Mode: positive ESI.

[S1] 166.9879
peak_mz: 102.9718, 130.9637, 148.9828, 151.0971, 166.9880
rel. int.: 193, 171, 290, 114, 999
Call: Likely inorganic or metal-containing ion. (p = 0.80). tR 1.3 min.

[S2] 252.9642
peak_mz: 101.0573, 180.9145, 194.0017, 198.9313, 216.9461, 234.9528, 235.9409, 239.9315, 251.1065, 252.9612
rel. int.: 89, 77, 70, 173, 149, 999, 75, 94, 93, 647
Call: Likely inorganic or metal-containing ion. (p = 0.80). tR 1.1 min.

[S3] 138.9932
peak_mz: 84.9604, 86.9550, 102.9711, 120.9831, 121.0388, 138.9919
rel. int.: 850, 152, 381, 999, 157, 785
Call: Likely calcium adduct ion: CaCH7O5+. (p = 0.79). tR 1.2 min.

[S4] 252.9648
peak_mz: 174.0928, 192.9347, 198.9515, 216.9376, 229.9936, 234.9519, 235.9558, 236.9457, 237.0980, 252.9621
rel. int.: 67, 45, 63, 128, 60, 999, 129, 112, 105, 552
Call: Likely inorganic or metal-containing ion. (p = 0.80). tR 1.2 min.

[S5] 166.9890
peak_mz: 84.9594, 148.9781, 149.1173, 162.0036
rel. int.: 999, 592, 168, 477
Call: Likely inorganic or metal-containing ion. A better scan would help confirm this. (p = 0.68). tR 1.2 min.

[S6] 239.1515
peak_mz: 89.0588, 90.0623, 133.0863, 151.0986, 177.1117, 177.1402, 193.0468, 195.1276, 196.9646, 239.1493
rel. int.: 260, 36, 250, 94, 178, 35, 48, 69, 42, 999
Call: Likely pentaethylene glycol, OCCOCCOCCOCCOCCO (C10H22O6, [M+H]+). A better scan would help confirm this. (p = 0.78). tR 1.4 min.
Peaks:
89.0588 C4H9O2+ loss of C6H14O4
133.0863 C6H13O3+ loss of C4H10O3
177.1117 C8H17O4+ loss of C2H6O2
239.1493 C10H23O6+ (precursor)
Possible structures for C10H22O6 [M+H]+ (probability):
0.78 pentaethylene glycol, OCCOCCOCCOCCOCCO
0.22 not listed

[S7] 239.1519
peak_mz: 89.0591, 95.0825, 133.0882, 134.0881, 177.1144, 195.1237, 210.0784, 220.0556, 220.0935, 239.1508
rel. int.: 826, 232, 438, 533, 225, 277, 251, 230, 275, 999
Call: The ion is C10H23O6+. A better scan would help confirm this. Some main peaks are unassigned, so the spectrum may be mixed. tR 1.3 min.

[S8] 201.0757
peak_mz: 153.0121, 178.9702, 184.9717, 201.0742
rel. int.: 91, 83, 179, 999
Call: Likely inorganic or metal-containing ion. A better scan would help confirm this. (p = 0.76). tR 1.3 min.

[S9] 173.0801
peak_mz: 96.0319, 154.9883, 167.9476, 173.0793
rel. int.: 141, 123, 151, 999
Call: Tentative composition C6H14NaO4+. Another ion of the same compound would help confirm this. tR 1.2 min.

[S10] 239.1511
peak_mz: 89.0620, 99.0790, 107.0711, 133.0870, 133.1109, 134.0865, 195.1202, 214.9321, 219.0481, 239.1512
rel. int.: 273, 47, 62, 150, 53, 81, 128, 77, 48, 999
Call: Tentative composition C10H23O6+. tR 1.3 min.

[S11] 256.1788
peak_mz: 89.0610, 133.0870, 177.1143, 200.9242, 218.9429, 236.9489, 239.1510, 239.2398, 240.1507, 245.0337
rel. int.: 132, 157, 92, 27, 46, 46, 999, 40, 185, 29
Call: Likely pentaethylene glycol, OCCOCCOCCOCCOCCO (C10H22O6, [M+NH4]+). (p = 0.90). tR 1.3 min.
Peaks:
89.0610 C4H9O2+ loss of C6H17NO4
133.0870 C6H13O3+ loss of C4H13NO3
177.1143 C8H17O4+ loss of C2H9NO2
239.1510 C10H23O6+ loss of NH3
Possible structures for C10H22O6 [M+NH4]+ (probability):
0.90 pentaethylene glycol, OCCOCCOCCOCCOCCO
0.10 not listed

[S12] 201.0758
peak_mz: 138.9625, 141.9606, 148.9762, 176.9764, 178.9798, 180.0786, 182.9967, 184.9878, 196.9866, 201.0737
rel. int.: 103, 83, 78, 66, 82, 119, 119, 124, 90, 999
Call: Likely inorganic or metal-containing ion. A better scan would help confirm this. (p = 0.59). tR 1.4 min.

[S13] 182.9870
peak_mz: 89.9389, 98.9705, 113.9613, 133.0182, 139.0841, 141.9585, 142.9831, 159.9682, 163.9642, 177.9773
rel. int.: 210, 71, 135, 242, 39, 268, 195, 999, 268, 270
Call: Likely inorganic or metal-containing ion. (p = 0.80). tR 1.2 min.

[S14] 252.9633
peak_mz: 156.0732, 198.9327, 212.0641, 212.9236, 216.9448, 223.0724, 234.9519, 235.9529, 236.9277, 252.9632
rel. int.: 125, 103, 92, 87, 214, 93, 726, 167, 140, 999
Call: Likely inorganic or metal-containing ion. A better scan would help confirm this. (p = 0.78). tR 1.1 min.

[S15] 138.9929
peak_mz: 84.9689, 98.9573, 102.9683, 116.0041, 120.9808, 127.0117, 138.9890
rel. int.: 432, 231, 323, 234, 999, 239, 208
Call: Likely calcium adduct ion: CaCH7O5+. A better scan would help confirm this. (p = 0.76). tR 1.2 min.

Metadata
Organism: Homo sapiens
Mass spectrometer: maXis
Run details: clinical group: healthy; method: C18 reverse phase, ESI positive, maXis; material: facial skin swab; extract: ethanol-water 1:1
Dataset: Shiseido skin samples
Repository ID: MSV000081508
